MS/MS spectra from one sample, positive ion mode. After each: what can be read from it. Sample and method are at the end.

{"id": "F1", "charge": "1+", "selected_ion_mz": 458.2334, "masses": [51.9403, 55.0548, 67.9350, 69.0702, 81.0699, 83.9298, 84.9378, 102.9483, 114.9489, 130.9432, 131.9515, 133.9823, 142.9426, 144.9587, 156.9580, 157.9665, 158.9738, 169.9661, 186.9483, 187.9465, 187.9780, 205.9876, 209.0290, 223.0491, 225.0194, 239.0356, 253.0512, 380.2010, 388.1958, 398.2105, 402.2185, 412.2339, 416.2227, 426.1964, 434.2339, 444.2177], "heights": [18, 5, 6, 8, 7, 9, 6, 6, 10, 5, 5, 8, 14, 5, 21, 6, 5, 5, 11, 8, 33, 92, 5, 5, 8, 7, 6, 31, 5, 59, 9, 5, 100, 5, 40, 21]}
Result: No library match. Formula: undetermined. Neutral losses: C2H2O to 416.2227. Fragments with one fitting formula: 81.0699 C6H9+, 69.0702 C5H9+, 55.0548 C4H7+. RT = 16.2 min CE 32.

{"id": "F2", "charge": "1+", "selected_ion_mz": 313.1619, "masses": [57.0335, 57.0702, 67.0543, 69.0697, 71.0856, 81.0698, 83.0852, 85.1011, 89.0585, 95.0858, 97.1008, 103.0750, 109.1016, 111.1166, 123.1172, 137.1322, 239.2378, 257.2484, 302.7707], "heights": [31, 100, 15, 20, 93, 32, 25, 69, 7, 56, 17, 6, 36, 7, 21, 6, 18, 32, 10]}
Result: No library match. Formula: undetermined. Fragments with one fitting formula: 137.1322 C10H17+, 123.1172 C9H15+, 111.1166 C8H15+, 109.1016 C8H13+, 97.1008 C7H13+, 95.0858 C7H11+, 85.1011 C6H13+, 83.0852 C6H11+, 81.0698 C6H9+, 71.0856 C5H11+, 69.0697 C5H9+, 67.0543 C5H7+, 57.0702 C4H9+, 57.0335 C3H5O+. The spectrum may be mixed. RT = 16.2 min CE 32.

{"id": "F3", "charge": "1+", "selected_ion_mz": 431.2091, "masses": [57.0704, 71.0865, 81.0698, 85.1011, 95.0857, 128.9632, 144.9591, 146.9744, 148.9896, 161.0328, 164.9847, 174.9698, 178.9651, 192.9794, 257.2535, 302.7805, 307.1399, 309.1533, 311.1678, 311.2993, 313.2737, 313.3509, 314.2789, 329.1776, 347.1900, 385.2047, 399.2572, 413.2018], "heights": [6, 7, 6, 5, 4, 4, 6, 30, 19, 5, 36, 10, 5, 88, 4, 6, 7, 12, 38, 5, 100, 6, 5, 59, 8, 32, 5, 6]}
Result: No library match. Formula: undetermined. Neutral losses: CH2O2 to 385.2047. Fragments with one fitting formula: 81.0698 C6H9+, 57.0704 C4H9+. RT = 16.2 min CE 32.

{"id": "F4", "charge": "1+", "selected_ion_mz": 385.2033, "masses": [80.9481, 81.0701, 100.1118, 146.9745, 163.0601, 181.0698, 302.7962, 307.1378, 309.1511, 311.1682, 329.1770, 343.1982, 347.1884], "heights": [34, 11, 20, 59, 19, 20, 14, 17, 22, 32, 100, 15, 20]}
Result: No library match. Formula: undetermined. Fragments with one fitting formula: 163.0601 C6H11O5+, 100.1118 C6H14N+, 81.0701 C6H9+. Commonly read as 163.0601 (hexose oxonium), though other structures fit. RT = 16.2 min CE 32.

{"id": "F5", "charge": "1+", "selected_ion_mz": 239.1253, "masses": [57.0702, 67.0543, 69.0698, 71.0855, 73.0653, 81.0696, 83.0861, 85.0649, 85.1006, 89.0594, 95.0857, 97.1008, 105.0331, 109.1009, 123.1165, 133.0852, 180.9634, 206.9881, 207.1026, 224.9539, 225.0465, 227.0229], "heights": [66, 27, 19, 52, 20, 44, 22, 20, 36, 39, 77, 23, 24, 37, 16, 26, 37, 15, 21, 35, 100, 25], "label": ["C4H9+ (C7H11NaO4 lost)", "C5H7+ (C6H13NaO4 lost)", "C5H9+ (C6H11NaO4 lost)", "C5H11+ (C6H9NaO4 lost)", "C4H9O+ (C7H11NaO3 lost)", "C6H9+ (C5H11NaO4 lost)", "C6H11+ (C5H9NaO4 lost)", "C5H9O+ (C6H11NaO3 lost)", "C6H13+ (C5H7NaO4 lost)", "C4H9O2+ (C7H11NaO2 lost)", "C7H11+ (C4H9NaO4 lost)", "C7H13+ (C4H7NaO4 lost)", "C7H5O+ (C4H15NaO3 lost)", "C8H13+ (C3H7NaO4 lost)", "C9H15+ (C2H5NaO4 lost)", "C6H13O3+ (C5H7NaO lost)", "", "", "", "", "", ""]}
Result: Best ion formula, uncertain: C11H20NaO4+. Confidence 0.65. The spectrum may be mixed. RT = 16.3 min CE 32.

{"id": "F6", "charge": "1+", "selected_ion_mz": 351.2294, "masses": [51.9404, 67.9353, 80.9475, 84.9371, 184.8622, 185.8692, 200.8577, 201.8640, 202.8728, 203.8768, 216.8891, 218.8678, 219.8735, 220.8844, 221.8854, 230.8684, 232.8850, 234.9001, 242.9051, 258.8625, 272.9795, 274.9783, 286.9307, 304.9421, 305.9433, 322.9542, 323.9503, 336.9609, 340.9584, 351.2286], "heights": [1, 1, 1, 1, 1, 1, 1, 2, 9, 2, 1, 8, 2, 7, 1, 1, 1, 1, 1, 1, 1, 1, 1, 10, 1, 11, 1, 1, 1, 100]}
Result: Ion formula C22H32NaO2+; adduct and structure open. Another ion of the same compound would help confirm this. RT = 16.3 min CE 32.

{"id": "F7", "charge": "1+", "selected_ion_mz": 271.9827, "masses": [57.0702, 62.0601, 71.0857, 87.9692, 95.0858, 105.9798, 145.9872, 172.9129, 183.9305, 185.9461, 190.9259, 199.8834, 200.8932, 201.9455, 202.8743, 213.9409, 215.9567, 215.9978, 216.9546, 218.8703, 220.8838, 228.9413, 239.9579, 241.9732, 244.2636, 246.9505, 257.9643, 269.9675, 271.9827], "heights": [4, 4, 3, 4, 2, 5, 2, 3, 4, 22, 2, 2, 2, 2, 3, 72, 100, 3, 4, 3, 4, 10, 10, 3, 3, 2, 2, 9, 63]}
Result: Likely inorganic or metal-containing ion. Confidence 0.80. RT = 16.3 min CE 32.

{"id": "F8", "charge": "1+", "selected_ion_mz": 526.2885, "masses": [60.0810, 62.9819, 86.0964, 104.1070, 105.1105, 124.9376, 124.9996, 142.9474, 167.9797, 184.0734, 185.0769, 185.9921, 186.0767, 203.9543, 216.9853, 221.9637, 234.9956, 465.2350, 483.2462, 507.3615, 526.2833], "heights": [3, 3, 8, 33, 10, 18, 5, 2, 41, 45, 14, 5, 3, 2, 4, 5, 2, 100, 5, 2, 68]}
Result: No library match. Formula: undetermined. Fragments with one fitting formula: 104.1070 C5H14NO+, 86.0964 C5H12N+. Commonly read as 104.1070 (choline), though other structures fit. RT = 16.3 min CE 32.

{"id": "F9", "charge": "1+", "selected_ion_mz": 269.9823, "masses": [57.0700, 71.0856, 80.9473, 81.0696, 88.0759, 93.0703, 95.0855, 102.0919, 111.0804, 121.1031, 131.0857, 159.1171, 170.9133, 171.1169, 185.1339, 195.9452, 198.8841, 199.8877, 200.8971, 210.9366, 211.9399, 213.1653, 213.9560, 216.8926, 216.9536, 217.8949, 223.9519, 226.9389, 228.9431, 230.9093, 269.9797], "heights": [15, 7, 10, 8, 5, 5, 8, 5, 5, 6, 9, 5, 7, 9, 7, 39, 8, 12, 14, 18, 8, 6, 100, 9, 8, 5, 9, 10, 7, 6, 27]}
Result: Likely inorganic or metal-containing ion. Confidence 0.80. The spectrum may be mixed. RT = 16.3 min CE 32.

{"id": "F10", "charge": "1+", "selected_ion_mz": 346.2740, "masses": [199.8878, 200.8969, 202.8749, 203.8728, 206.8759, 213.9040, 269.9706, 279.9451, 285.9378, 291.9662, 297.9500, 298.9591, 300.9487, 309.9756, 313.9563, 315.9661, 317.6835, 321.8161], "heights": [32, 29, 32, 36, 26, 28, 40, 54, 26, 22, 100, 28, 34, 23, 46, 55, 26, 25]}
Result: Best ion formula, uncertain: C22H36NO2+. A better scan would help confirm this. Some main peaks are unassigned, so the spectrum may be mixed. RT = 16.3 min CE 32.

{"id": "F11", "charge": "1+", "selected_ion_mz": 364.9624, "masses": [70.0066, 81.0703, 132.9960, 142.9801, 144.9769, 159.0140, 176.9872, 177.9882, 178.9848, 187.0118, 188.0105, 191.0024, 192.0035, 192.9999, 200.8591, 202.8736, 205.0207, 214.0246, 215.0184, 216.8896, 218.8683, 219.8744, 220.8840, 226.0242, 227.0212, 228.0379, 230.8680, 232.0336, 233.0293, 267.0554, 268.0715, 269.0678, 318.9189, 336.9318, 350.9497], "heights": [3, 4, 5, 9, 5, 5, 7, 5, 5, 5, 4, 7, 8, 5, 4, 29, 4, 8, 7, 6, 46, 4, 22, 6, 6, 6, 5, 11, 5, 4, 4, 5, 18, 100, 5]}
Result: Likely inorganic or metal-containing ion. A better scan would help confirm this. Confidence 0.78. RT = 16.3 min CE 32.

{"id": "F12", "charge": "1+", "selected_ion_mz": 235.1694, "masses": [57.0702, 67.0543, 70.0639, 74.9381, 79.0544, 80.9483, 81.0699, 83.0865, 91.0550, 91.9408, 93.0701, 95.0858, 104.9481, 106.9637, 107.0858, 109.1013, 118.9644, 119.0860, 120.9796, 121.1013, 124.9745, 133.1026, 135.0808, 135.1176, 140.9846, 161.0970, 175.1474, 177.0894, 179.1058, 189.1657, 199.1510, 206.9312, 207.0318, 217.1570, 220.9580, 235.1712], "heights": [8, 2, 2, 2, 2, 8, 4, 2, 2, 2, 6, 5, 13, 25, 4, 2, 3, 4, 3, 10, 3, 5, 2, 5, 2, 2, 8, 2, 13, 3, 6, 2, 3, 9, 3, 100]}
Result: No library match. Formula: undetermined. Neutral losses: C4H8 to 179.1058, C2H4O2 to 175.1474. Fragments with one fitting formula: 135.0808 C9H11O+, 121.1013 C9H13+, 119.0860 C9H11+, 109.1013 C8H13+, 107.0858 C8H11+, 95.0858 C7H11+, 93.0701 C7H9+, 81.0699 C6H9+, 79.0544 C6H7+, 67.0543 C5H7+, 57.0702 C4H9+. The spectrum may be mixed. RT = 16.3 min CE 32.

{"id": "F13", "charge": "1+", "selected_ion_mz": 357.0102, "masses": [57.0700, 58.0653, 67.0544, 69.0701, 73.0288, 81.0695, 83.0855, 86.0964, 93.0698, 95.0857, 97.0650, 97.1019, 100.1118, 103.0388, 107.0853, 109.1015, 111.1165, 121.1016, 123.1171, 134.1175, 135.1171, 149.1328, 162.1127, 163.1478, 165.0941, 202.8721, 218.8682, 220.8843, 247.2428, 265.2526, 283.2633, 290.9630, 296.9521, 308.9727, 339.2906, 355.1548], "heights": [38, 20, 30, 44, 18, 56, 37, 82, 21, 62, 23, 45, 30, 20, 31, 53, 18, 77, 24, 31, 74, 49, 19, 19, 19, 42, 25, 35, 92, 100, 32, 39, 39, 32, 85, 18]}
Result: Likely inorganic or metal-containing ion. A better scan would help confirm this. Confidence 0.78. The spectrum may be mixed. RT = 16.3 min CE 32.

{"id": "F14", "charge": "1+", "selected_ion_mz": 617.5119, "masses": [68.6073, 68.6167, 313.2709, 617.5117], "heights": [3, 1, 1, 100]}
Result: Ion formula C37H70NaO5+; adduct and structure open. A better scan would help confirm this. RT = 16.3 min CE 32.

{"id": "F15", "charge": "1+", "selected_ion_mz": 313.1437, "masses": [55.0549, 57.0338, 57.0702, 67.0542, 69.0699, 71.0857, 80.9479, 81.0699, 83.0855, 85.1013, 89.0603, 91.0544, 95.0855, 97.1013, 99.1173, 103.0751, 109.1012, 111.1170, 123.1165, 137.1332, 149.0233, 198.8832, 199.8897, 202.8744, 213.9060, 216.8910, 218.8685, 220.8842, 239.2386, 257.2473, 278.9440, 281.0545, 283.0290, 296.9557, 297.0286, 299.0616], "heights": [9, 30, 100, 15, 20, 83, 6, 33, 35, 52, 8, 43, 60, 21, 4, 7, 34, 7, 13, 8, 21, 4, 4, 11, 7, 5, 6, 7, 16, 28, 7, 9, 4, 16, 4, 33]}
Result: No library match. Formula: undetermined. Fragments with one fitting formula: 123.1165 C9H15+, 111.1170 C8H15+, 109.1012 C8H13+, 103.0751 C5H11O2+, 97.1013 C7H13+, 95.0855 C7H11+, 91.0544 C7H7+, 89.0603 C4H9O2+, 85.1013 C6H13+, 83.0855 C6H11+, 81.0699 C6H9+, 71.0857 C5H11+, 69.0699 C5H9+, 67.0542 C5H7+, 57.0702 C4H9+, 57.0338 C3H5O+. Commonly read as 91.0544 (benzyl or tropylium), though other structures fit. The spectrum may be mixed. RT = 16.4 min CE 32.

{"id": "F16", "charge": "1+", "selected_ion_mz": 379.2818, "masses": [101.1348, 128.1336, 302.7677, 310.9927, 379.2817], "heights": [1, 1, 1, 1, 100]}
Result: Ion formula C21H40NaO4+; adduct and structure open. Another ion of the same compound would help confirm this. RT = 16.4 min CE 32.

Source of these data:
Mass spectrometer: Thermo Q Exactive HF-X Orbitrap
Run type: pooled QC
This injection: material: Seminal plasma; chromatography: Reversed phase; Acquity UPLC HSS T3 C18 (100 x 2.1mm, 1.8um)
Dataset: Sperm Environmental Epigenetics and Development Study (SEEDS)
